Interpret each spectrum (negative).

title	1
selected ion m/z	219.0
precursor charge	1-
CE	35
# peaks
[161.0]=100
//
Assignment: Ion formula probably C8H5Cl2O3-. Eluted at 3189 s.

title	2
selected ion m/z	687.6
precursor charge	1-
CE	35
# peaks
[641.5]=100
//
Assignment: Likely inorganic or metal-containing ion. A better scan would help confirm this. Estimated probability 0.78. Eluted at 3186 s.

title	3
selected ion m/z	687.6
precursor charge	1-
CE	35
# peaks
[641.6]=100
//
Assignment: Likely inorganic or metal-containing ion. A better scan would help confirm this. Estimated probability 0.78. Eluted at 3195 s.

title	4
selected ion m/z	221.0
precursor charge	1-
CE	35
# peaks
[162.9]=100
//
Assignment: Ion formula probably C8H5Cl2O3-. What was isolated is the M+2 isotope of that ion. Eluted at 3194 s.

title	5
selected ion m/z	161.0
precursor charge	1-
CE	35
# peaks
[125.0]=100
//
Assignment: Composition C6H3Cl2O-; not identified further. Possibly formed in the source. Eluted at 3188 s.

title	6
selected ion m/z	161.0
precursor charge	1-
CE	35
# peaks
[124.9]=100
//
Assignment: Ion formula probably C6H3Cl2O-. Possibly formed in the source. Eluted at 3191 s.

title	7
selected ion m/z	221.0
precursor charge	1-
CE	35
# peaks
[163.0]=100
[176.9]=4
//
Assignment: Composition C8H5Cl2O3-; not identified further. What was isolated is the M+2 isotope of that ion. Eluted at 3192 s.

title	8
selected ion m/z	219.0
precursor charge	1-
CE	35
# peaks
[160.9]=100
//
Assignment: Composition C8H5Cl2O3-; not identified further. A better scan would help confirm this. Eluted at 3196 s.

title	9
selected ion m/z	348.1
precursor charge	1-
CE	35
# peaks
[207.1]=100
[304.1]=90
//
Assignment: Tentatively Ampicillin, CC1(C)SC2C(NC(=O)C(N)c3ccccc3)C(=O)N2C1C(=O)O or a related isomer (C16H19N3O4S, [M-H]-). A better scan would help confirm this. Estimated probability 0.68. Eluted at 3188 s.
Structure candidates for C16H19N3O4S [M-H]-, most likely first: Ampicillin, CC1(C)SC2C(NC(=O)C(N)c3ccccc3)C(=O)N2C1C(=O)O, p=0.68; Penicillin T, CC1(C)SC2C(NC(=O)Cc3ccc(N)cc3)C(=O)N2C1C(=O)O, p=0.03; none of these, p=0.29

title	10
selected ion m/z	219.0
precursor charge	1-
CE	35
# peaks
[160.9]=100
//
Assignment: Ion formula probably C8H5Cl2O3-. A better scan would help confirm this. Eluted at 3191 s.

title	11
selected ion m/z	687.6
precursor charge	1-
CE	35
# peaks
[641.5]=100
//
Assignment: Likely inorganic or metal-containing ion. A better scan would help confirm this. Estimated probability 0.78. Eluted at 3197 s.

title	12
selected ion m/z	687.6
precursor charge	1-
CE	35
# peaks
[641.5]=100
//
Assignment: Likely inorganic or metal-containing ion. A better scan would help confirm this. Estimated probability 0.78. Eluted at 3193 s.

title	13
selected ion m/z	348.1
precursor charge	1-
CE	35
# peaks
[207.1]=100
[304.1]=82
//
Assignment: Ion formula probably C16H18N3O4S-. A better scan would help confirm this. Eluted at 3186 s.

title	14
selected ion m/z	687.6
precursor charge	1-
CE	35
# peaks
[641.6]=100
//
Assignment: Likely inorganic or metal-containing ion. A better scan would help confirm this. Estimated probability 0.78. Eluted at 3189 s.

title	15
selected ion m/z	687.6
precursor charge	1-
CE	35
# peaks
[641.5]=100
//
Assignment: Likely inorganic or metal-containing ion. A better scan would help confirm this. Estimated probability 0.78. Eluted at 3188 s.

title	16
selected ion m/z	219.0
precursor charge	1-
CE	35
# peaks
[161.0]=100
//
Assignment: Ion formula probably C8H5Cl2O3-. A better scan would help confirm this. Eluted at 3187 s.

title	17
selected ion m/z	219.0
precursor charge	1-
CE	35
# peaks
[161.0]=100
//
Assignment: Ion formula probably C8H5Cl2O3-. Eluted at 3194 s.

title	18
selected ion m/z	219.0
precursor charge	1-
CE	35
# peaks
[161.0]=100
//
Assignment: Ion formula probably C8H5Cl2O3-. Eluted at 3192 s.

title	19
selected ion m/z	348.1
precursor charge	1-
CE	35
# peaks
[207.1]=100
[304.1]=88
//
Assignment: Tentatively Ampicillin, CC1(C)SC2C(NC(=O)C(N)c3ccccc3)C(=O)N2C1C(=O)O or a related isomer (C16H19N3O4S, [M-H]-). A better scan would help confirm this. Estimated probability 0.68. Eluted at 3195 s.
Structure candidates for C16H19N3O4S [M-H]-, most likely first: Ampicillin, CC1(C)SC2C(NC(=O)C(N)c3ccccc3)C(=O)N2C1C(=O)O, p=0.68; Penicillin T, CC1(C)SC2C(NC(=O)Cc3ccc(N)cc3)C(=O)N2C1C(=O)O, p=0.03; none of these, p=0.29

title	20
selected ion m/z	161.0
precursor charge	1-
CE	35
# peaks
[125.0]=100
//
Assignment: Ion formula probably C6H3Cl2O-. Possibly formed in the source. Eluted at 3193 s.

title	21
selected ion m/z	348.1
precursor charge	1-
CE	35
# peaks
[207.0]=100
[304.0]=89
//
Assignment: Tentatively Ampicillin, CC1(C)SC2C(NC(=O)C(N)c3ccccc3)C(=O)N2C1C(=O)O or a related isomer (C16H19N3O4S, [M-H]-). A better scan would help confirm this. Estimated probability 0.68. Eluted at 3192 s.
Structure candidates for C16H19N3O4S [M-H]-, most likely first: Ampicillin, CC1(C)SC2C(NC(=O)C(N)c3ccccc3)C(=O)N2C1C(=O)O, p=0.68; Penicillin T, CC1(C)SC2C(NC(=O)Cc3ccc(N)cc3)C(=O)N2C1C(=O)O, p=0.03; none of these, p=0.29

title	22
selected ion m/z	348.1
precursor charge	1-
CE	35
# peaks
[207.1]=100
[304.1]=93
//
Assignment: Ion formula probably C16H18N3O4S-. A better scan would help confirm this. Eluted at 3190 s.

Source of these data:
Listed for the study as a whole: Jatropha curcas, blank sample
Acquired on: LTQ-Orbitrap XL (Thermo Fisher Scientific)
Sample metadata: isolate: KDRI2022_SE15_JC0001; dev stage: stage 1 (female flower-buds); organism: Jatropha curcas; tissue: fruit
Data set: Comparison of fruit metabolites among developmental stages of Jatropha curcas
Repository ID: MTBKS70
